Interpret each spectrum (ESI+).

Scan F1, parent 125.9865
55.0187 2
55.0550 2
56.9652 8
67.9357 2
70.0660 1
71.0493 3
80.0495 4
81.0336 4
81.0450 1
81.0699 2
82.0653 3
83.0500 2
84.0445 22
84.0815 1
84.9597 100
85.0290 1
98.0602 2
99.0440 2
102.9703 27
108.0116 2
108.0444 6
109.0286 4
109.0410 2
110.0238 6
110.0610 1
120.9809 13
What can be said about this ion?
Probably not a sample metabolite as such: calcium adduct ion, CaC3H4NO2+. Estimated probability 0.65. Elutes at 2.3 min.

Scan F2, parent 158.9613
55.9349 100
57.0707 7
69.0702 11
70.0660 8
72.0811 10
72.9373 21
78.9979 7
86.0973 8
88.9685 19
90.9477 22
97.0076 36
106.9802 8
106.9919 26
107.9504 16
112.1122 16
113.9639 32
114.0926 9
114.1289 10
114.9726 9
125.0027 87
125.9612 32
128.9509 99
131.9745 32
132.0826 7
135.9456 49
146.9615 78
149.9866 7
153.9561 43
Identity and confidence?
Reads as inorganic or metal-containing ion. Estimated probability 0.80. Elutes at 2.4 min.

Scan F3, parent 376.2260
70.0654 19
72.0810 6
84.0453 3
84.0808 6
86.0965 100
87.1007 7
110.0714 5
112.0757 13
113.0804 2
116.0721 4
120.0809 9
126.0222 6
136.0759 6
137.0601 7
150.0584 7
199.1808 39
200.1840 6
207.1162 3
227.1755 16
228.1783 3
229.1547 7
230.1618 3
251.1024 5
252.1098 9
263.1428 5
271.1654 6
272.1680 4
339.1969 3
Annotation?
Tentatively Leu-Ile-Met, CCC(C)C(NC(=O)C(N)CC(C)C)C(=O)NC(CCSC)C(=O)O or a related isomer (C17H33N3O4S, [M+H]+). Estimated probability 0.52. Elutes at 2.4 min.
Assigned peaks: 271.1654 = C13H23N2O4+; 263.1428 = C11H23N2O3S+; 229.1547 = C11H21N2O3+; 227.1755 = C12H23N2O2+; 199.1808 = C11H23N2O+; 150.0584 = C5H12NO2S+; 137.0601 = C8H9O2+; 136.0759 = C8H10NO+; 126.0222 = C2H8NO3S+; 120.0809 = C8H10N+; 112.0757 = C6H10NO+; 110.0714 = C5H8N3+; 86.0965 = C5H12N+; 84.0808 = C5H10N+; 72.0810 = C4H10N+; 70.0654 = C4H8N+

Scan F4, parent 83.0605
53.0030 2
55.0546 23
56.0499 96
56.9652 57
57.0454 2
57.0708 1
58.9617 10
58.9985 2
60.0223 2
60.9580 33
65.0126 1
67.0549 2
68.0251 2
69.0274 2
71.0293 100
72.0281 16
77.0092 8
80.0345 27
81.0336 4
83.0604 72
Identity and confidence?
Ion formula C4H7N2+; adduct and structure open. This scan alone may not settle the call. Much of the strong signal is not assigned to this ion. Elutes at 2.5 min.

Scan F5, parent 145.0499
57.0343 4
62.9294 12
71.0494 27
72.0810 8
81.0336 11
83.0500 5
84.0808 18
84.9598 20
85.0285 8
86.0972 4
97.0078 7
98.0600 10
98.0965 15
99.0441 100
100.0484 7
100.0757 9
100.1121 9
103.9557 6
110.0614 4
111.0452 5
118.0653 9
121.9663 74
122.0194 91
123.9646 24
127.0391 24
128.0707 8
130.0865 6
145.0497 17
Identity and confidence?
Losses from the precursor: H2O to 127.0391, CH2O2 to 99.0441, CH2O2 + H2O to 81.0336, C2H2O3 to 71.0494. Low-mass fragments fit 85.0285 C4H5O2+. No formula scored well. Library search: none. Elutes at 2.5 min.

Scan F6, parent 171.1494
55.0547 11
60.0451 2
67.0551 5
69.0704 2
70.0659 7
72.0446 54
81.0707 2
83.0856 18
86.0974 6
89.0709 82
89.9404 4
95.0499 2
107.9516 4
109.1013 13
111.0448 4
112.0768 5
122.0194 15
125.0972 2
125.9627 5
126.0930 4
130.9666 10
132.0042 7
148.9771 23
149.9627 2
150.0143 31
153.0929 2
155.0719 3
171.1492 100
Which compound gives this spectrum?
Tentatively 3-Cyclohexyl-1,1-dimethylurea, CN(C)C(=O)NC1CCCCC1 (C9H18N2O, [M+H]+). Estimated probability 0.61. Elutes at 2.5 min.
Possible structures for C9H18N2O [M+H]+ (probability): 3-Cyclohexyl-1,1-dimethylurea, CN(C)C(=O)NC1CCCCC1, p=61%; not listed, p=39%
Assigned peaks: 171.1492 = precursor; 112.0768 = C6H10NO+ (loss of C3H9N); 109.1013 = C8H13+ (loss of CH6N2O); 89.0709 = C3H9N2O+ (loss of C6H10); 86.0974 = C5H12N+ (loss of C4H7NO); 83.0856 = C6H11+ (loss of C3H8N2O); 72.0446 = C3H6NO+ (loss of C6H13N); 70.0659 = C4H8N+; 67.0551 = C5H7+; 55.0547 = C4H7+

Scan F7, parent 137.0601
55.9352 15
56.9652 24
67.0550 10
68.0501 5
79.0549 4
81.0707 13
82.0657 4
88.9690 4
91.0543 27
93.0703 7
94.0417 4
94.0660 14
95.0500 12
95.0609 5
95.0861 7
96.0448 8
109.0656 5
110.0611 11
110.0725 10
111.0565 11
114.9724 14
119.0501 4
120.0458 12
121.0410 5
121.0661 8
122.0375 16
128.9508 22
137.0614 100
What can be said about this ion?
Losses from the precursor: CO to 109.0656, C2H2O to 95.0500, CO2 to 93.0703, CH2O2 to 91.0543. Low-mass fragments fit 109.0656 C7H9O+, 96.0448 C5H6NO+, 95.0609 C5H7N2+, 95.0500 C6H7O+, 93.0703 C7H9+, 91.0543 C7H7+, 81.0707 C6H9+, 79.0549 C6H7+, 68.0501 C4H6N+, 67.0550 C5H7+. No formula scored well. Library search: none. Elutes at 2.5 min.

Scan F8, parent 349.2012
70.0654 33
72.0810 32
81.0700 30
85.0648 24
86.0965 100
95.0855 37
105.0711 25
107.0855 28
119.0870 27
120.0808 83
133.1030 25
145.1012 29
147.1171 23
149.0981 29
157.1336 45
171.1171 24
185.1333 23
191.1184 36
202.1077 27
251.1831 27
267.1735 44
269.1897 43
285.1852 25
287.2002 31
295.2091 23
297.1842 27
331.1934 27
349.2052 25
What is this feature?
Losses from the precursor: CH2O2 + H2O to 285.1852. Low-mass fragments fit 171.1171 C13H15+, 147.1171 C11H15+, 145.1012 C11H13+, 120.0808 C8H10N+, 107.0855 C8H11+, 95.0855 C7H11+, 86.0965 C5H12N+, 81.0700 C6H9+, 72.0810 C4H10N+, 70.0654 C4H8N+. No formula scored well. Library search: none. Elutes at 2.5 min.

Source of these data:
Source: Mus musculus
Instrument: Q-Exactive
Preparation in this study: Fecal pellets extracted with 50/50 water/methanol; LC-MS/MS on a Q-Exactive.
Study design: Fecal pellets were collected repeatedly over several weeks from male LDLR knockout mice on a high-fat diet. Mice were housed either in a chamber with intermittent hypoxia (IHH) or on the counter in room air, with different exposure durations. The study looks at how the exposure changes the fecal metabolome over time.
Treatment: room air control
Dose: 8 weeks
Setting: On counter
Material: feces
Cage: 3
Latitude and longitude as deposited: 32.84 N, 117.26 W
Time: collection 10
Extract: 50/50 water/methanol
Medium: high-fat diet
Genotype: LDLR knockout
Title: Mouse Fecal Metabolites
Keywords: Mouse, Fecal, Feces
Repository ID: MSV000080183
